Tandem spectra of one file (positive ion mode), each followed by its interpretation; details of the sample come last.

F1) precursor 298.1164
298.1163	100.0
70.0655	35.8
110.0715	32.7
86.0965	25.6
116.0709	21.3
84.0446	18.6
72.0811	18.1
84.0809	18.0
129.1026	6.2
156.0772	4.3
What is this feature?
By mass alone: 156.0772 C6H10N3O2+, 129.1026 C6H13N2O+, 116.0709 C5H10NO2+, 110.0715 C5H8N3+, 86.0965 C5H12N+, 84.0809 C5H10N+, 84.0446 C4H6NO+, 72.0811 C4H10N+, 70.0655 C4H8N+. Commonly read as 110.0715 (histidine immonium), 86.0965 (leucine or isoleucine immonium), 84.0809 (lysine or pipecolate immonium), though other structures fit. Formula candidates: C9H21N3O6P+ (score 0.15, explains 76%). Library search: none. RT 155 s.

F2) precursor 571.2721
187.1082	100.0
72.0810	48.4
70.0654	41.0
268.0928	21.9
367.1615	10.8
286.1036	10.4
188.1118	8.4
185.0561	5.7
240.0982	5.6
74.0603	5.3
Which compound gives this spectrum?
Tentative composition C24H39N6O10+. Estimated probability 0.64. RT 167 s.
Fragment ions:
  286.1036 = C11H16N3O6+
  268.0928 = C11H14N3O5+
  240.0982 = C10H14N3O4+
  187.1082 = C8H15N2O3+
  185.0561 = C7H9N2O4+
  74.0603 = C3H8NO+
  72.0810 = C4H10N+
  70.0654 = C4H8N+

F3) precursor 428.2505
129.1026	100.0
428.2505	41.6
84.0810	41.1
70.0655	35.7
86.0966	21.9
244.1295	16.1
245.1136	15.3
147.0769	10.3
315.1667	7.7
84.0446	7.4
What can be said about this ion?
Tentative composition C19H34N5O6+. Another ion of the same compound would help confirm this. Estimated probability 0.90. RT 155 s.
Fragment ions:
  428.2505 = C19H34N5O6+ (precursor)
  315.1667 = C13H23N4O5+
  245.1136 = C10H17N2O5+
  244.1295 = C10H18N3O4+
  147.0769 = C5H11N2O3+
  129.1026 = C6H13N2O+
  86.0966 = C5H12N+
  84.0810 = C5H10N+
  84.0446 = C4H6NO+
  70.0655 = C4H8N+

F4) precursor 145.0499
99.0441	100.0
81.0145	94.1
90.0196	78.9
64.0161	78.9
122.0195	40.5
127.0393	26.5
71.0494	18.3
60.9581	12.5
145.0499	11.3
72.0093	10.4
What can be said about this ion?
Ion formula C6H9O4+; adduct and structure open. Some main peaks are unassigned, so the spectrum may be mixed. RT 162 s.

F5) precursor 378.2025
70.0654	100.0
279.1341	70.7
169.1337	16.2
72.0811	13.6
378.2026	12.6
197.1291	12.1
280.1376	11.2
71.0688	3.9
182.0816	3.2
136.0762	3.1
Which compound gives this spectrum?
[M+H]+ of C19H27N3O5; a weak lead is Val-Pro-Tyr, CC(C)C(N)C(=O)N1CCCC1C(=O)NC(Cc1ccc(O)cc1)C(=O)O or something close to it. Likely class: Carboxylic acids and derivatives. Estimated probability 0.68. RT 177 s.
Fragment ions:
  378.2026 = C19H28N3O5+ (precursor)
  279.1341 = C14H19N2O4+ (C5H9NO lost)
  197.1291 = C10H17N2O2+
  169.1337 = C9H17N2O+
  72.0811 = C4H10N+
  70.0654 = C4H8N+
Structure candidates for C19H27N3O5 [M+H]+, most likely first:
  Val-Pro-Tyr, CC(C)C(N)C(=O)N1CCCC1C(=O)NC(Cc1ccc(O)cc1)C(=O)O (0.68)
  not listed (0.32)

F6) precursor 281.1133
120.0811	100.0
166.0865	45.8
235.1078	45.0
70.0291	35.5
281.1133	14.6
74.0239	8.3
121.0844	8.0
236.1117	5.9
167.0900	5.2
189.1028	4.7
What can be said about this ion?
[M+H]+ of C13H16N2O5; best candidate, uncertain: beta-aspartyl-phenylalanine, NC(CC(=O)NC(Cc1ccccc1)C(=O)O)C(=O)O. Estimated probability 0.62. RT 145 s.
Fragment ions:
  281.1133 = C13H17N2O5+ (precursor)
  235.1078 = C12H15N2O3+ (CH2O2 lost)
  189.1028 = C11H13N2O+ (C2H4O4 lost)
  166.0865 = C9H12NO2+
  120.0811 = C8H10N+
  74.0239 = C2H4NO2+
  70.0291 = C3H4NO+
Structure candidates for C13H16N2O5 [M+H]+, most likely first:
  beta-aspartyl-phenylalanine, NC(CC(=O)NC(Cc1ccccc1)C(=O)O)C(=O)O (0.62)
  Asp-Phe, NC(CC(=O)O)C(=O)NC(Cc1ccccc1)C(=O)O (0.05)
  not listed (0.33)

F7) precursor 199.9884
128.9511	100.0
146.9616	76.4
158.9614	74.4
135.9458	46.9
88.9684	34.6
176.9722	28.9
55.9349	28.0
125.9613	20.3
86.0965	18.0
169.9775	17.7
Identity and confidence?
Reads as inorganic or metal-containing ion. Estimated probability 0.80. RT 153 s.

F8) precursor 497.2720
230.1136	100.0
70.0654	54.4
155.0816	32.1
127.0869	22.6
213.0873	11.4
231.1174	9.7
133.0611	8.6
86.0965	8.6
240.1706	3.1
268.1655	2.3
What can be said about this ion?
[M+H]+ of C22H36N6O7; a weak lead is CCC(C)C(NC(=O)C1CCCN1C(=O)CN)C(=O)N1CCCC1C(=O)NC(CC(N)=O)C(=O)O or something close to it. Likely class: Polypeptides. Estimated probability 0.52. RT 171 s.
Fragment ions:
  230.1136 = C9H16N3O4+
  213.0873 = C9H13N2O4+
  155.0816 = C7H11N2O2+
  133.0611 = C4H9N2O3+
  127.0869 = C6H11N2O+
  86.0965 = C5H12N+
  70.0654 = C4H8N+
Structure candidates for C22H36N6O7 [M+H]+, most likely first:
  CCC(C)C(NC(=O)C1CCCN1C(=O)CN)C(=O)N1CCCC1C(=O)NC(CC(N)=O)C(=O)O (0.20)
  CC(C)CC(NC(=O)C1CCCN1C(=O)CN)C(=O)N1CCCC1C(=O)NC(CC(N)=O)C(=O)O (in silico) (0.06)
  not listed (0.74)

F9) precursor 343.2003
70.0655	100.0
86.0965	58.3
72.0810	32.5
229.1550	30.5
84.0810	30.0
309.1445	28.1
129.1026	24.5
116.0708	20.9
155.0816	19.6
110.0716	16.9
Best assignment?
By mass alone: 155.0816 C7H11N2O2+, 129.1026 C6H13N2O+, 116.0708 C5H10NO2+, 110.0716 C5H8N3+, 86.0965 C5H12N+, 84.0810 C5H10N+, 72.0810 C4H10N+, 70.0655 C4H8N+. Commonly read as 110.0716 (histidine immonium), 86.0965 (leucine or isoleucine immonium), 84.0810 (lysine or pipecolate immonium), though other structures fit. No formula scored well. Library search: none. RT 150 s.

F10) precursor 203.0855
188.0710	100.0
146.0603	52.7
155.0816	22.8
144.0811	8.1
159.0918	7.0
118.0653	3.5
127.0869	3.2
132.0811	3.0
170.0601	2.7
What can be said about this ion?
Tentative composition C8H15N2O2S+. This spectrum alone may not be enough to confirm it. Some main peaks are unassigned, so the spectrum may be mixed. RT 139 s.

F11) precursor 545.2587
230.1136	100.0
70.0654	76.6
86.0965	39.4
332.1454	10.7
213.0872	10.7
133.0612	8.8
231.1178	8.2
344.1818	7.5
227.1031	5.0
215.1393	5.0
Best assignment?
Ion C22H37N6O10+, likely [M+H]+ of C22H36N6O10; structure open. Estimated probability 0.72. RT 146 s.
Fragment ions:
  344.1818 = C15H26N3O6+
  332.1454 = C13H22N3O7+
  230.1136 = C9H16N3O4+
  227.1031 = C10H15N2O4+
  215.1393 = C10H19N2O3+
  213.0872 = C9H13N2O4+
  133.0612 = C4H9N2O3+
  86.0965 = C5H12N+
  70.0654 = C4H8N+

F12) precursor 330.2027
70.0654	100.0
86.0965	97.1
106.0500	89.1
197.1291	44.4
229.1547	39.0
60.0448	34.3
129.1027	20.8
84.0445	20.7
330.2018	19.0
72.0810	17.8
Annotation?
Ion C15H28N3O5+, likely [M+H]+ of C15H27N3O5; structure open. Estimated probability 0.83. RT 159 s.
Fragment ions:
  330.2018 = C15H28N3O5+ (precursor)
  229.1547 = C11H21N2O3+
  197.1291 = C10H17N2O2+
  129.1027 = C6H13N2O+
  106.0500 = C3H8NO3+
  86.0965 = C5H12N+
  84.0445 = C4H6NO+
  72.0810 = C4H10N+
  70.0654 = C4H8N+
  60.0448 = C2H6NO+
Structure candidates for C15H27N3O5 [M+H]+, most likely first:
  Thr-Pro-Ile, CCC(C)C(NC(=O)C1CCCN1C(=O)C(N)C(C)O)C(=O)O (0.27)
  Ile-Pro-Thr, CCC(C)C(N)C(=O)N1CCCC1C(=O)NC(C(=O)O)C(C)O (0.09)
  Thr-Pro-Leu, CC(C)CC(NC(=O)C1CCCN1C(=O)C(N)C(C)O)C(=O)O (0.06)
  Leu-Pro-Thr, CC(C)CC(N)C(=O)N1CCCC1C(=O)NC(C(=O)O)C(C)O (0.04)
  not listed (0.54)

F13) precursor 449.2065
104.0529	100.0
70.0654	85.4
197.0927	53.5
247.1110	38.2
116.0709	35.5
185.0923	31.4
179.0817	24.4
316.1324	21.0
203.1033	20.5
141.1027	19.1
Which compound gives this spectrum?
[M+H]+ of C18H32N4O7S; a weak lead is CSCCC(NC(=O)C(NC(=O)C(N)C(C)O)C(C)O)C(=O)N1CCCC1C(=O)O or something close to it. Estimated probability 0.51. RT 152 s.
Fragment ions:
  316.1324 = C13H22N3O4S+
  247.1110 = C10H19N2O3S+
  203.1033 = C8H15N2O4+
  197.0927 = C9H13N2O3+
  185.0923 = C8H13N2O3+
  179.0817 = C9H11N2O2+
  141.1027 = C7H13N2O+
  116.0709 = C5H10NO2+
  104.0529 = C4H10NS+
  70.0654 = C4H8N+
Structure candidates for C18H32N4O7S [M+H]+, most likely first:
  CSCCC(NC(=O)C(NC(=O)C(N)C(C)O)C(C)O)C(=O)N1CCCC1C(=O)O (0.51)
  not listed (0.49)

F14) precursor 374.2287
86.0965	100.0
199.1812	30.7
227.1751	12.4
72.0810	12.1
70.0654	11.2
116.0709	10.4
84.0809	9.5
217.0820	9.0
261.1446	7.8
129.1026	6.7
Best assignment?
[M+H]+ of C17H31N3O6; a weak lead is Ile-Ile-Glu, CCC(C)C(N)C(=O)NC(C(=O)NC(CCC(=O)O)C(=O)O)C(C)CC or something close to it. Estimated probability 0.51. RT 147 s.
Fragment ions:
  261.1446 = C11H21N2O5+
  227.1751 = C12H23N2O2+
  217.0820 = C8H13N2O5+
  199.1812 = C11H23N2O+
  129.1026 = C6H13N2O+
  116.0709 = C5H10NO2+
  86.0965 = C5H12N+
  84.0809 = C5H10N+
  72.0810 = C4H10N+
  70.0654 = C4H8N+
Structure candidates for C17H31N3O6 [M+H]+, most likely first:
  Ile-Ile-Glu, CCC(C)C(N)C(=O)NC(C(=O)NC(CCC(=O)O)C(=O)O)C(C)CC (0.16)
  Leu-Leu-Glu, CC(C)CC(N)C(=O)NC(CC(C)C)C(=O)NC(CCC(=O)O)C(=O)O (0.10)
  Ile-Leu-Glu, CCC(C)C(N)C(=O)NC(CC(C)C)C(=O)NC(CCC(=O)O)C(=O)O (0.07)
  Leu-Ile-Glu, CCC(C)C(NC(=O)C(N)CC(C)C)C(=O)NC(CCC(=O)O)C(=O)O (0.05)
  not listed (0.62)

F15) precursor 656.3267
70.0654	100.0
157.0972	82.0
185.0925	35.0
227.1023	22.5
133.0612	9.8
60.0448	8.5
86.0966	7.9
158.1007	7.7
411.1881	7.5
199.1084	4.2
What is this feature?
[M+H]+ of C28H45N7O11; a weak lead is CCC(C)C(NC(=O)C(CCC(=O)O)NC(=O)C1CCCN1C(=O)C1CCCN1C(=O)C(N)CO)C(=O)NC(CC(N)=O)C(=O)O or something close to it. Estimated probability 0.52. RT 166 s.
Fragment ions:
  227.1023 = C10H15N2O4+
  199.1084 = C9H15N2O3+
  185.0925 = C8H13N2O3+
  157.0972 = C7H13N2O2+
  133.0612 = C4H9N2O3+
  86.0966 = C5H12N+
  70.0654 = C4H8N+
  60.0448 = C2H6NO+
Structure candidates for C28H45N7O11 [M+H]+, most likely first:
  CCC(C)C(NC(=O)C(CCC(=O)O)NC(=O)C1CCCN1C(=O)C1CCCN1C(=O)C(N)CO)C(=O)NC(CC(N)=O)C(=O)O (0.18)
  CC(C)CC(NC(=O)C(CCC(=O)O)NC(=O)C1CCCN1C(=O)C1CCCN1C(=O)C(N)CO)C(=O)NC(CC(N)=O)C(=O)O (in silico) (0.03)
  not listed (0.79)

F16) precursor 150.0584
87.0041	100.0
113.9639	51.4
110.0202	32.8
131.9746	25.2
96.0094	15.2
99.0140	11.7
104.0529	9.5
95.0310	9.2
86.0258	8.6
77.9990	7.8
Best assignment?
Ion formula C5H12NO2S+; adduct and structure open. Some main peaks are unassigned, so the spectrum may be mixed. RT 137 s.

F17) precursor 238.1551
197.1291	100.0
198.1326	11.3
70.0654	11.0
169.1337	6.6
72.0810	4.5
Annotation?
Tentative composition C12H20N3O2+. Estimated probability 0.77. RT 169 s.
Fragment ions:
  197.1291 = C10H17N2O2+ (C2H3N lost)
  169.1337 = C9H17N2O+ (C3H3NO lost)
  72.0810 = C4H10N+
  70.0654 = C4H8N+

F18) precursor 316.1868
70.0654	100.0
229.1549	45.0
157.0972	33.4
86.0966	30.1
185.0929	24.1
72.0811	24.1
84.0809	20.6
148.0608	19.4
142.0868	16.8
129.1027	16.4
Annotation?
[M+H]+ of C14H25N3O5; a weak lead is Ser-Pro-Ile, CCC(C)C(NC(=O)C1CCCN1C(=O)C(N)CO)C(=O)O or something close to it. Estimated probability 0.52. RT 147 s.
Fragment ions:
  229.1549 = C11H21N2O3+ (C3H5NO2 lost)
  185.0929 = C8H13N2O3+
  157.0972 = C7H13N2O2+
  148.0608 = C5H10NO4+
  142.0868 = C7H12NO2+
  129.1027 = C6H13N2O+
  86.0966 = C5H12N+
  84.0809 = C5H10N+
  72.0811 = C4H10N+
  70.0654 = C4H8N+
Structure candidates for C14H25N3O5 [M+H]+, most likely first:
  Ser-Pro-Ile, CCC(C)C(NC(=O)C1CCCN1C(=O)C(N)CO)C(=O)O (0.52)
  Ser-Pro-Leu, CC(C)CC(NC(=O)C1CCCN1C(=O)C(N)CO)C(=O)O (0.10)
  not listed (0.38)

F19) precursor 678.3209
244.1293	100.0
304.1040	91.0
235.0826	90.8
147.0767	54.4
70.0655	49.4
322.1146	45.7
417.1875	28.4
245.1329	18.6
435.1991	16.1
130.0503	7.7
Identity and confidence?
Tentative composition C29H44N9O10+. Estimated probability 0.85. RT 158 s.
Fragment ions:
  244.1293 = C10H18N3O4+
  147.0767 = C5H11N2O3+
  130.0503 = C5H8NO3+
  70.0655 = C4H8N+

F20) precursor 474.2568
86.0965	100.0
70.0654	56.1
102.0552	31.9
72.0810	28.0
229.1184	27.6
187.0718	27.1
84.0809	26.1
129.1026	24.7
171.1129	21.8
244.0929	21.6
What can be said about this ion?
Tentative composition C20H36N5O8+. A better scan would help confirm this. Estimated probability 0.53. RT 166 s.
Fragment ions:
  244.0929 = C9H14N3O5+
  229.1184 = C10H17N2O4+
  187.0718 = C7H11N2O4+
  171.1129 = C8H15N2O2+
  129.1026 = C6H13N2O+
  102.0552 = C4H8NO2+
  86.0965 = C5H12N+
  84.0809 = C5H10N+
  72.0810 = C4H10N+
  70.0654 = C4H8N+

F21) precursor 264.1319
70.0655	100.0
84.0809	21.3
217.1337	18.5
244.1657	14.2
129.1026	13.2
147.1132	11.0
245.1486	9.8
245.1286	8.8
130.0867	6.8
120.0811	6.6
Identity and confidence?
[M+Na]+ of C11H19N3O3; a weak lead is CC(C)CC1NC(=O)C(CCC(N)=O)NC1=O or something close to it. Another ion of the same compound would help confirm this. Estimated probability 0.59. RT 143 s.
Fragment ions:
  147.1132 = C6H15N2O2+
  130.0867 = C6H12NO2+
  129.1026 = C6H13N2O+
  120.0811 = C8H10N+
  84.0809 = C5H10N+
  70.0655 = C4H8N+

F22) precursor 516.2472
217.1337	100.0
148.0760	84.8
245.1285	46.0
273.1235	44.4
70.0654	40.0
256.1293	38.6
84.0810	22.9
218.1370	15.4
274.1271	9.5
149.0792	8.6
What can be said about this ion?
Tentative composition C25H34N5O7+. Estimated probability 0.51. RT 169 s.
Fragment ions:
  273.1235 = C15H17N2O3+
  256.1293 = C11H18N3O4+
  245.1285 = C14H17N2O2+
  217.1337 = C13H17N2O+
  148.0760 = C9H10NO+
  84.0810 = C5H10N+
  70.0654 = C4H8N+

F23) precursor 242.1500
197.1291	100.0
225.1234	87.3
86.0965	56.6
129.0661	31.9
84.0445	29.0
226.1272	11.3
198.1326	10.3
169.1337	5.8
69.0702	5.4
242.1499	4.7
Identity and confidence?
[M+H]+ of C11H19N3O3; a weak lead is CC(C)CC1NC(=O)C(CCC(N)=O)NC1=O or something close to it. Estimated probability 0.63. RT 142 s.
Fragment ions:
  242.1499 = C11H20N3O3+ (precursor)
  225.1234 = C11H17N2O3+ (NH3 lost)
  197.1291 = C10H17N2O2+ (CH3NO lost)
  169.1337 = C9H17N2O+ (C2H3NO2 lost)
  129.0661 = C5H9N2O2+
  86.0965 = C5H12N+
  84.0445 = C4H6NO+
  69.0702 = C5H9+
Structure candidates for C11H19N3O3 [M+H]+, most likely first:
  CC(C)CC1NC(=O)C(CCC(N)=O)NC1=O (0.63)
  3-(5-butan-2-yl-3,6-dioxopiperazin-2-yl)propanamide, CCC(C)C1NC(=O)C(CCC(N)=O)NC1=O (in silico) (0.03)
  not listed (0.34)

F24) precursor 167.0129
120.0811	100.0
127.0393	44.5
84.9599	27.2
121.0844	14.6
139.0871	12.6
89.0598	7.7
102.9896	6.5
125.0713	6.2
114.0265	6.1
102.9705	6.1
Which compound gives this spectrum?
No formula scored well. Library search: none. RT 154 s.

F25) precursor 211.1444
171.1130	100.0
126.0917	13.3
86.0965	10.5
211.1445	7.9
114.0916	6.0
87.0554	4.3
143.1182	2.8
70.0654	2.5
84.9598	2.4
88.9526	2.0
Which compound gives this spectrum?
Tentative composition C11H19N2O2+. Estimated probability 0.82. RT 140 s.
Fragment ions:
  211.1445 = C11H19N2O2+ (precursor)
  171.1130 = C8H15N2O2+ (C3H4 lost)
  126.0917 = C7H12NO+ (C4H7NO lost)
  114.0916 = C6H12NO+ (C5H7NO lost)
  87.0554 = C3H7N2O+
  86.0965 = C5H12N+

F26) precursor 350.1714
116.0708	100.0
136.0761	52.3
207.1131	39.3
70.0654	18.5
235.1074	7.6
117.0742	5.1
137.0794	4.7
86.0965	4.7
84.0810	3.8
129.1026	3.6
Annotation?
[M+H]+ of C17H23N3O5; a weak lead is Ala-Tyr-Pro, CC(N)C(=O)NC(Cc1ccc(O)cc1)C(=O)N1CCCC1C(=O)O or something close to it. Likely class: Carboxylic acids and derivatives. Estimated probability 0.52. RT 137 s.
Fragment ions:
  235.1074 = C12H15N2O3+
  207.1131 = C11H15N2O2+
  136.0761 = C8H10NO+
  116.0708 = C5H10NO2+
  86.0965 = C5H12N+
  70.0654 = C4H8N+
Structure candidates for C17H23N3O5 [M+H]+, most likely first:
  Ala-Tyr-Pro, CC(N)C(=O)NC(Cc1ccc(O)cc1)C(=O)N1CCCC1C(=O)O (0.27)
  Tyr-Ala-Pro, CC(NC(=O)C(N)Cc1ccc(O)cc1)C(=O)N1CCCC1C(=O)O (0.14)
  not listed (0.59)

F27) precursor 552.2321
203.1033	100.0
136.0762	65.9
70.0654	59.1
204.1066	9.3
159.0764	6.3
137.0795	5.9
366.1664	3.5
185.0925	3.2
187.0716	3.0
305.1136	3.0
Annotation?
[M+H]+ of C24H33N5O10; a weak lead is CC(NC(=O)C(N)CC(=O)O)C(=O)NC(Cc1ccc(O)cc1)C(=O)N1CCCC1C(=O)NC(CO)C(=O)O or something close to it. Estimated probability 0.52. RT 146 s.
Fragment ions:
  203.1033 = C8H15N2O4+
  159.0764 = C6H11N2O3+
  136.0762 = C8H10NO+
  70.0654 = C4H8N+
Structure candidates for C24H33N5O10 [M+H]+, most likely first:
  CC(NC(=O)C(N)CC(=O)O)C(=O)NC(Cc1ccc(O)cc1)C(=O)N1CCCC1C(=O)NC(CO)C(=O)O (0.24)
  NCC(=O)NC(CCC(=O)O)C(=O)NC(Cc1ccc(O)cc1)C(=O)N1CCCC1C(=O)NC(CO)C(=O)O (in silico) (0.03)
  not listed (0.73)

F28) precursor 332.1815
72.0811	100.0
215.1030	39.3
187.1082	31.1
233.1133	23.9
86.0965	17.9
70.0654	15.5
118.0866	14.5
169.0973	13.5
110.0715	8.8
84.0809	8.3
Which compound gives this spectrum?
[M+H]+ of C14H25N3O6; a weak lead is Val-Asp-Val, CC(C)C(N)C(=O)NC(CC(=O)O)C(=O)NC(C(=O)O)C(C)C or something close to it. Estimated probability 0.62. RT 143 s.
Fragment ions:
  233.1133 = C9H17N2O5+ (C5H9NO lost)
  215.1030 = C9H15N2O4+
  187.1082 = C8H15N2O3+
  169.0973 = C8H13N2O2+
  118.0866 = C5H12NO2+
  110.0715 = C5H8N3+
  86.0965 = C5H12N+
  84.0809 = C5H10N+
  72.0811 = C4H10N+
  70.0654 = C4H8N+
Structure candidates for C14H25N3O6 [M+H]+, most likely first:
  Val-Asp-Val, CC(C)C(N)C(=O)NC(CC(=O)O)C(=O)NC(C(=O)O)C(C)C (0.62)
  not listed (0.38)

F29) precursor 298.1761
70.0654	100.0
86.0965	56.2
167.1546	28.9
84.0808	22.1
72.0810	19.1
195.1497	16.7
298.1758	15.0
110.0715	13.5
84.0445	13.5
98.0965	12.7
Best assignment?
Ion C14H24N3O4+, likely [M+H]+ of C14H23N3O4; structure open. Estimated probability 0.73. RT 162 s.
Fragment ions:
  298.1758 = C14H24N3O4+ (precursor)
  195.1497 = C11H19N2O+
  167.1546 = C10H19N2+
  110.0715 = C5H8N3+
  98.0965 = C6H12N+
  86.0965 = C5H12N+
  84.0808 = C5H10N+
  84.0445 = C4H6NO+
  72.0810 = C4H10N+
  70.0654 = C4H8N+

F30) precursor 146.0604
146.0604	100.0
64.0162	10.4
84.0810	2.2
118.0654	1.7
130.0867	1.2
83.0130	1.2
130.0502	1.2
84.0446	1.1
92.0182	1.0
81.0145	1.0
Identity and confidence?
Ion formula C9H8NO+; adduct and structure open. Possibly formed in the source. RT 155 s.

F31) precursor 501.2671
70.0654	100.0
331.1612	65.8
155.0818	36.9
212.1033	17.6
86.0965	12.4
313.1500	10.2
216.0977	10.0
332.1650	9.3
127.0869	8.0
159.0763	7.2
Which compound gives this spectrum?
Ion C21H37N6O8+, likely [M+H]+ of C21H36N6O8; structure open. Estimated probability 0.78. RT 168 s.
Fragment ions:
  331.1612 = C13H23N4O6+
  216.0977 = C8H14N3O4+
  212.1033 = C9H14N3O3+
  159.0763 = C6H11N2O3+
  155.0818 = C7H11N2O2+
  127.0869 = C6H11N2O+
  86.0965 = C5H12N+
  70.0654 = C4H8N+

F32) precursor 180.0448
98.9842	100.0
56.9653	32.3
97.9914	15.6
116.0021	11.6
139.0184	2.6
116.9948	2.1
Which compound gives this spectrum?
Probably not a sample metabolite as such: calcium adduct ion, CaC6H10N3O+. Estimated probability 0.73. RT 157 s.

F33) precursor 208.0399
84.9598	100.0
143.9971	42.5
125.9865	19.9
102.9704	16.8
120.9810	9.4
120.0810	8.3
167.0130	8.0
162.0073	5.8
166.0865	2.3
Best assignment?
Probably not a sample metabolite as such: calcium adduct ion, CaC7H10N3O2+. Estimated probability 0.80. RT 150 s.

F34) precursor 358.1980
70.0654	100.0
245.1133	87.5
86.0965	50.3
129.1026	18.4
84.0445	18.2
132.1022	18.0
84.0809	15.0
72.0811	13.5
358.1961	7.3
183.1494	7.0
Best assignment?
By mass alone: 132.1022 C6H14NO2+, 129.1026 C6H13N2O+, 86.0965 C5H12N+, 84.0809 C5H10N+, 84.0445 C4H6NO+, 72.0811 C4H10N+, 70.0654 C4H8N+. Commonly read as 86.0965 (leucine or isoleucine immonium), 84.0445 (glutamate or glutamine fragment), 70.0654 (proline immonium), though other structures fit. Formula candidates: C16H28N3O6+ (score 0.20, explains 89%). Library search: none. RT 139 s.

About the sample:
Sample origin: Staphylococcus aureus
Instrument: Q Exactive
Preparation in this study: Culture supernatants sampled every 30 min up to 210 min; reverse phase C18 LC-MS/MS, positive electrospray, Q Exactive.
Material: culture supernatant
Medium: RPMI + 10% LB
Method: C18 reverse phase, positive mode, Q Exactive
Time: 210 min
Data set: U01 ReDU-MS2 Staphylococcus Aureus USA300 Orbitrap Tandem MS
Keywords: RPMI, CA-MHB, Exo-metabolomics
